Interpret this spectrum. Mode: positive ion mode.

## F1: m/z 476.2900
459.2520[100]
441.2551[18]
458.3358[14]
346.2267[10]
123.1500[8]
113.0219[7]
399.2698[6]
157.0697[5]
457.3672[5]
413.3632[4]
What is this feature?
Tentative composition C29H38N3O3+. Observed at 80 s.

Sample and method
Species: Homo sapiens
MS platform: LTQ Velos ETD
Material: blood plasma
Clinical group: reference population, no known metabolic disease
Method: LC-MS/MS lipidomics positive mode
Dataset: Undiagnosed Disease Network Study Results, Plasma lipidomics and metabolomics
